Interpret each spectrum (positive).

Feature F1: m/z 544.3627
**STRONG, over 33%** 69.070 [C5H9+] 88.039 [C3H6NO2+] 104.107 [C5H14NO+] 134.045 [C4H8NO4+] 393.314 [C28H41O+]
**MEDIUM, 8 to 33%** 57.070 [C4H9+] 74.024 [C2H4NO2+] 81.070 [C6H9+] 83.085 [C6H11+] 95.085 [C7H11+] 109.101 [C8H13+] 116.034 [C4H6NO3+] 125.132 [C9H17+] 146.982 157.101 [C12H13+] 175.112 [C12H15O+] 251.179 [C19H23+] 269.190 [C19H25O+] 375.305 [C28H39+] 485.263 508.135 526.141
Annotation: Ion formula probably C32H50NO6+. Another ion of the same compound would help confirm this. (p = 0.73). Eluted at 6.6 min.

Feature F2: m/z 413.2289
**STRONG, over 33%** 273.182 [C16H26NaO2+] 413.229 [C23H34NaO5+ precursor]
**MEDIUM, 8 to 33%** 163.036 [C7H8NaO3+]
**WEAK, up to 8%** 182.117 214.107 274.185 394.273
Annotation: Tentatively Tricycloalternarene D, CC(=O)COC(C)CCCC(C)C1=CCC2(C)OC3=C(CC12)C(=O)C(O)CC3 or a related isomer (C23H34O5, [M+Na]+). (p = 0.51). Eluted at 6.6 min.
Chance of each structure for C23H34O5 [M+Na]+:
- Tricycloalternarene D, CC(=O)COC(C)CCCC(C)C1=CCC2(C)OC3=C(CC12)C(=O)C(O)CC3 (42%)
- CC(=O)OCC(C)CCCC(C)C1=CCC2(C)OC3=C(CC12)C(=O)C(O)CC3 (10%)
- none of these (48%)

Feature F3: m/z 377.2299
**STRONG, over 33%** 377.229 [C20H34NaO5+ precursor]
**MEDIUM, 8 to 33%** 279.156 [C14H24NaO4+ (C6H10O lost)]
**WEAK, up to 8%** 57.070 [C4H9+] 69.070 [C5H9+] 70.041 81.070 [C6H9+] 83.085 [C6H11+] 95.085 [C7H11+] 107.085 [C8H11+] 109.101 [C8H13+] 119.085 [C9H11+] 157.101 [C12H13+] 159.117 [C12H15+] 177.088 [C9H14NaO2+] 187.148 [C14H19+] 189.163 [C14H21+] 207.099 [C10H16NaO3+] 250.167 261.146 [C14H22NaO3+] 280.160 317.209 [C18H30NaO3+ (C2H4O2 lost)] 337.205
Annotation: C20H34NaO5+; most likely C20H34O5 as [M+Na]+. No structure assigned. (p = 0.89). Eluted at 6.6 min.
Chance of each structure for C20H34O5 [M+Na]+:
- CCC1OC(=O)C(C)=CC(C)C(O)C(C)CCC(=O)C(C)C(O)C1C (7%)
- CCC1OC(=O)C(C)C(O)C(C)C(O)C(C)CCC(=O)C(C)=CC1C (6%)
- none of these (87%)

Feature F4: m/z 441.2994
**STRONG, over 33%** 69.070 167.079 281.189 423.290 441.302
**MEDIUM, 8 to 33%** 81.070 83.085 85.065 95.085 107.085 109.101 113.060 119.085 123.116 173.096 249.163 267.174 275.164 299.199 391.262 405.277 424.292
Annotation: Losses from the precursor: H2O to 423.290, 2 H2O to 405.277. Low-mass fragments fit 123.116 C9H15+, 119.085 C9H11+, 113.060 C6H9O2+, 109.101 C8H13+, 107.085 C8H11+, 95.085 C7H11+, 85.065 C5H9O+, 83.085 C6H11+, 81.070 C6H9+, 69.070 C5H9+. Eluted at 6.7 min.

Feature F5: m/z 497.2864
**STRONG, over 33%** 497.286 [C28H42NaO6+ precursor]
**MEDIUM, 8 to 33%** 371.218 [C21H32NaO4+]
**WEAK, up to 8%** 59.050 95.086 104.107 135.080 [C9H11O+] 136.084 173.096 184.073 198.112 227.084 228.086 229.080 236.148 282.075 343.154 355.066 356.060 372.221 479.126 479.276
Annotation: C28H42NaO6+; most likely C28H42O6 as [M+Na]+. No structure assigned. (p = 0.85). Eluted at 6.7 min.

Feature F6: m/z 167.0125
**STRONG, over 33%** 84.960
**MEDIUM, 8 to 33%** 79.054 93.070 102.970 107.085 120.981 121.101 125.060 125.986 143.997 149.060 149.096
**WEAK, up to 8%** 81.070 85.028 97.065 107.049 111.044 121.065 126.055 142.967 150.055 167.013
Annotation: Reads as inorganic or metal-containing ion. A better scan would help confirm this. (p = 0.78). Eluted at 6.6 min.

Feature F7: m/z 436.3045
**STRONG, over 33%** 391.247 [C23H35O5+ (C2H7N lost)]
**MEDIUM, 8 to 33%** 69.070 [C5H9+] 81.070 [C6H9+] 95.085 [C7H11+] 107.085 [C8H11+] 109.101 [C8H13+] 121.101 [C9H13+] 123.044 [C7H7O2+] 135.116 [C10H15+] 179.143 [C12H19O+] 191.179 [C14H23+] 251.200 [C16H27O2+] 313.215 321.242 [C20H33O3+] 373.236 [C23H33O4+ (C2H9NO lost)] 392.250
**WEAK, up to 8%** 95.049 [C6H7O+] 119.085 [C9H11+] 185.095 [C13H13O+] 263.200 [C17H27O2+] 295.206 331.226 [C21H31O3+]
Annotation: C25H42NO5+; most likely C25H38O5 as [M+NH4]+. No structure assigned. (p = 0.77). Eluted at 6.6 min.

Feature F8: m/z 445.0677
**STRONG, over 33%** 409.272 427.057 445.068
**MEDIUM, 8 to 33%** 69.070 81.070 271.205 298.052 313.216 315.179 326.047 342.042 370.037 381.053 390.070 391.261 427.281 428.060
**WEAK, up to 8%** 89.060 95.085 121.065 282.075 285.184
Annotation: Ion formula probably C20H17N2O8S+. Eluted at 6.7 min.

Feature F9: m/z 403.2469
**STRONG, over 33%** 95.049 [C6H7O+] 109.101 [C8H13+] 343.226 [C22H31O3+ (C2H4O2 lost)]
**MEDIUM, 8 to 33%** 67.054 [C5H7+] 81.070 [C6H9+] 95.085 [C7H11+] 107.085 [C8H11+] 119.085 [C9H11+] 123.044 [C7H7O2+] 133.101 [C10H13+] 135.080 [C9H11O+] 145.101 [C11H13+] 147.117 [C11H15+] 155.070 [C8H11O3+] 187.148 [C14H19+] 189.163 [C14H21+] 191.106 [C12H15O2+] 235.132 [C14H19O3+] 293.189 [C21H25O+] 311.199 [C21H27O2+ (C3H8O3 lost)] 325.215 [C22H29O2+ (C2H6O3 lost)] 344.259
Annotation: C24H35O5+; most likely C24H34O5 as [M+H]+. No structure assigned. Class: Prenol lipids. (p = 0.79). Eluted at 6.7 min.

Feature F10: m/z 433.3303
**STRONG, over 33%** 255.210 [C19H27+] 273.221 [C19H29O+] 415.319 [C27H43O3+ (H2O lost)]
**MEDIUM, 8 to 33%** 147.116 [C11H15+] 161.132 [C12H17+] 256.214 274.224 333.088 357.278 [C24H37O2+ (C3H8O2 lost)] 433.330 [C27H45O4+ precursor]
**WEAK, up to 8%** 85.065 [C5H9O+] 95.085 113.059 [C6H9O2+] 121.101 145.101 159.116 [C12H15+] 173.132 [C13H17+] 254.198 271.205 272.209 414.307 416.323
Annotation: Tentatively Barbourgenin, CC1C2C(CC3C4CCC5CC(O)CCC5(C)C4CCC32C)OC12CCC(CO)CO2 or a related isomer (C27H44O4, [M+H]+). (p = 0.50). Eluted at 6.7 min.

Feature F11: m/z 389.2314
**STRONG, over 33%** 109.101 [C8H13+] 329.210 [C21H29O3+ (C2H4O2 lost)]
**MEDIUM, 8 to 33%** 67.054 [C5H7+] 81.070 [C6H9+] 95.049 [C6H7O+] 95.085 [C7H11+] 105.070 [C8H9+] 107.085 [C8H11+] 119.085 [C9H11+] 123.044 [C7H7O2+] 133.101 [C10H13+] 141.054 [C7H9O3+] 145.101 [C11H13+] 147.117 [C11H15+] 187.148 [C14H19+] 189.163 [C14H21+] 221.117 [C13H17O3+] 247.132 [C15H19O3+] 273.148 [C17H21O3+] 293.189 [C21H25O+ (C2H8O4 lost)] 311.200 [C21H27O2+ (C2H6O3 lost)] 319.109
Annotation: C23H33O5+; most likely C23H32O5 as [M+H]+. No structure assigned. (p = 0.82). Eluted at 6.5 min.

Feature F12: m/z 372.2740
**STRONG, over 33%** 171.138 [C10H19O2+]
**MEDIUM, 8 to 33%** 69.070 [C5H9+] 71.085 [C5H11+] 81.070 [C6H9+] 83.085 [C6H11+] 95.085 [C7H11+] 97.101 [C7H13+] 101.060 [C5H9O2+] 109.101 [C8H13+] 129.054 [C6H9O3+] 147.065 [C6H11O4+]
**WEAK, up to 8%** 55.054 [C4H7+] 57.070 [C4H9+] 67.054 [C5H7+] 93.070 [C7H9+] 107.085 [C8H11+] 111.044 [C6H7O2+] 119.085 [C9H11+] 121.101 [C9H13+] 123.044 [C7H7O2+] 135.117 [C10H15+] 172.141
Annotation: C20H38NO5+; most likely C20H34O5 as [M+NH4]+. No structure assigned. (p = 0.84). Eluted at 6.7 min.

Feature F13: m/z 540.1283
**STRONG, over 33%** 522.117 [C30H20NO8+ (H2O lost)] 525.104 [C29H19NO9+•]
**MEDIUM, 8 to 33%** 523.123 526.108 540.128 [C30H22NO9+ precursor]
**WEAK, up to 8%** 411.109 481.114 494.123 [C29H20NO7+ (CH2O2 lost)] 495.131 496.138 [C29H22NO7+ (CO2 lost)]
Annotation: Tentatively Fredericamycin A, CC=CC=Cc1cc2cc3c(c(O)c2c(=O)[nH]1)C1(CC3)C(O)=c2c(=O)c3c(=O)cc(OC)c(=O)c=3c(=O)c2=C1O or a related isomer (C30H21NO9, [M+H]+). Class: Isoquinolines and derivatives. (p = 0.52). Eluted at 6.6 min.
Chance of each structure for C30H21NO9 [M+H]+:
- Fredericamycin A, CC=CC=Cc1cc2cc3c(c(O)c2c(=O)[nH]1)C1(CC3)C(O)=c2c(=O)c3c(=O)cc(OC)c(=O)c=3c(=O)c2=C1O (30%)
- CC=CC=Cc1cc2cc3c(c(O)c2c(=O)[nH]1)CC1(C3)C(O)=c2c(=O)c3c(=O)cc(OC)c(=O)c=3c(=O)c2=C1O (6%)
- none of these (64%)

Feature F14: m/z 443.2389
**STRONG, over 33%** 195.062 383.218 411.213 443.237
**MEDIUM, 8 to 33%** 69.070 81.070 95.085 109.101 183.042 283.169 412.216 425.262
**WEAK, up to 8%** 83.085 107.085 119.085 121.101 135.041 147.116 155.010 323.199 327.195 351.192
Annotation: Losses from the precursor: CH4O to 411.213, C2H4O2 to 383.218. Low-mass fragments fit 147.116 C11H15+, 121.101 C9H13+, 119.085 C9H11+, 109.101 C8H13+, 107.085 C8H11+, 95.085 C7H11+, 83.085 C6H11+, 81.070 C6H9+, 69.070 C5H9+. Ranked ion formulas (unconfirmed): C24H36NaO6+, score 0.08. Eluted at 6.6 min.

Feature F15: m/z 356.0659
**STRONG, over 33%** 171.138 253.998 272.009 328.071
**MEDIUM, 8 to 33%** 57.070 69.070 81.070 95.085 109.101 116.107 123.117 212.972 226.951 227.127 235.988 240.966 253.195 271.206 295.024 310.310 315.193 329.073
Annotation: Losses from the precursor: CO to 328.071. Low-mass fragments fit 123.117 C9H15+, 116.107 C6H14NO+, 109.101 C8H13+, 95.085 C7H11+, 81.070 C6H9+, 69.070 C5H9+, 57.070 C4H9+. Eluted at 6.7 min.

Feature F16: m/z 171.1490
**STRONG, over 33%** 72.044 [C3H6NO+ (C6H13N lost)] 89.071 [C3H9N2O+ (C6H10 lost)] 171.149 [C9H19N2O+ precursor]
**MEDIUM, 8 to 33%** 83.085 [C6H11+ (C3H8N2O lost)] 100.112 [C6H14N+ (C3H5NO lost)] 130.050 148.977
**WEAK, up to 8%** 55.054 [C4H7+] 57.070 [C4H9+] 67.054 [C5H7+] 69.070 [C5H9+] 84.044 [C4H6NO+ (C5H13N lost)] 102.018 109.101 [C8H13+ (CH6N2O lost)] 111.044 111.080 [C7H11O+ (C2H8N2 lost)] 125.060 125.096 [C8H13O+ (CH6N2 lost)] 125.961 130.966 142.146 153.091
Annotation: [M+H]+ of C9H18N2O; best candidate, uncertain: 3-Cyclohexyl-1,1-dimethylurea, CN(C)C(=O)NC1CCCCC1. (p = 0.60). Eluted at 6.6 min.
Chance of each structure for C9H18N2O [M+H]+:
- 3-Cyclohexyl-1,1-dimethylurea, CN(C)C(=O)NC1CCCCC1 (60%)
- none of these (40%)

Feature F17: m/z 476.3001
**STRONG, over 33%** 191.106 [C12H15O2+ (piece *C(C)(C)c1ccc(OCC2CO2)cc1)]
**MEDIUM, 8 to 33%** 135.080 [C9H11O+] 173.096 [C12H13O+]
**WEAK, up to 8%** 161.096 192.110 309.205 [C18H29O4+ (piece *C(C)(C)c1ccc(OCC(O)COCCOCCCC)cc1)] 323.163
Annotation: Likely CCCCOCCOCC(O)COc1ccc(C(C)(C)c2ccc(OCC3CO3)cc2)cc1 (C27H38O6, [M+NH4]+). Class: Benzene and substituted derivatives. (p = 0.78). Eluted at 6.7 min.
Chance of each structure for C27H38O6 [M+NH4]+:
- CCCCOCCOCC(O)COc1ccc(C(C)(C)c2ccc(OCC3CO3)cc2)cc1 (78%)
- none of these (22%)

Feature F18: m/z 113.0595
**STRONG, over 33%** 69.033 [C4H5O+ (C2H4O lost)] 113.059 [C6H9O2+ precursor]
**WEAK, up to 8%** 53.002 67.054 68.049 69.070 [C5H9+ (CO2 lost)] 70.029 70.037 70.065 72.081 79.054 95.049 96.008 96.081
Annotation: [M+H-H2O]+ of C6H10O3; best candidate, uncertain: (Hydroxyethyl)methacrylate, C=C(C)C(=O)OCCO. (p = 0.67). Eluted at 6.6 min.
Chance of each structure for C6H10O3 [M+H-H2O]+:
- (Hydroxyethyl)methacrylate, C=C(C)C(=O)OCCO (67%)
- none of these (33%)

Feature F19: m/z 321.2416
**STRONG, over 33%** 179.143 [C12H19O+] 321.241 [C20H33O3+ precursor]
**MEDIUM, 8 to 33%** 123.080 [C8H11O+] 265.179 [C16H25O3+ (C4H8 lost)]
**WEAK, up to 8%** 69.070 [C5H9+] 71.085 [C5H11+] 81.070 [C6H9+] 93.070 [C7H9+] 95.085 [C7H11+] 99.080 [C6H11O+] 107.085 [C8H11+] 109.065 [C7H9O+] 109.101 [C8H13+] 119.085 [C9H11+] 121.101 [C9H13+] 133.101 137.096 [C9H13O+] 139.111 180.146 193.158 266.182 303.231 [C20H31O2+ (H2O lost)]
Annotation: A weak lead: FA 20:4;O, C20H32O3, [M+H]+. (p = 0.53). Eluted at 6.6 min.

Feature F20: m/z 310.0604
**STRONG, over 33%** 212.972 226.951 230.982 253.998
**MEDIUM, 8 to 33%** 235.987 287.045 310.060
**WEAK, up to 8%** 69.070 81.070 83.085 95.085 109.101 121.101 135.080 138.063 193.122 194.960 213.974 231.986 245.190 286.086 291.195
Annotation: Reads as inorganic or metal-containing ion. (p = 0.80). Eluted at 6.6 min.

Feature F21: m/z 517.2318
**STRONG, over 33%** 517.232 [C27H39ClNaO6+ precursor]
**MEDIUM, 8 to 33%** 481.255 [C27H38NaO6+ (HCl lost)]
**WEAK, up to 8%** 70.089 315.195 [C20H27O3+] 316.198 377.207 482.258 499.102
Annotation: C27H39ClNaO6+; most likely C27H39ClO6 as [M+Na]+. No structure assigned. A better scan would help confirm this. (p = 0.81). Eluted at 6.6 min.

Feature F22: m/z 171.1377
**STRONG, over 33%** 89.071 171.137 [C10H19O2+ precursor]
**MEDIUM, 8 to 33%** 71.085 [C5H11+] 72.044 99.080 [C6H11O+ (C4H8O lost)]
**WEAK, up to 8%** 55.054 [C4H7+] 69.070 [C5H9+] 81.070 [C6H9+ (C4H10O2 lost)] 83.085 [C6H11+ (C4H8O2 lost)] 84.044 85.065 [C5H9O+ (C5H10O lost)] 95.085 [C7H11+ (C3H8O2 lost)] 97.065 [C6H9O+ (C4H10O lost)] 100.112 107.085 [C8H11+ (C2H8O2 lost)] 109.101 [C8H13+ (C2H6O2 lost)] 111.080 [C7H11O+ (C3H8O lost)] 125.060 130.050 148.977 153.091 153.127 [C10H17O+ (H2O lost)]
Annotation: C10H19O2+; most likely C10H18O2 as [M+H]+. No structure assigned. (p = 0.97). Eluted at 6.7 min.
Chance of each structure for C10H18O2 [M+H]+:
- 3-methylnonane-2,4-dione, CCCCCC(=O)C(C)C(C)=O (12%)
- none of these (88%)

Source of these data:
Species: Alternaria
Mass spectrometer: Q Exactive
Material: fungal culture extract
Time: 3 weeks
Extract: ethyl acetate
Method: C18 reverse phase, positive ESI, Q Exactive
Study: Chemical and Genetic Fungal Diversity
MassIVE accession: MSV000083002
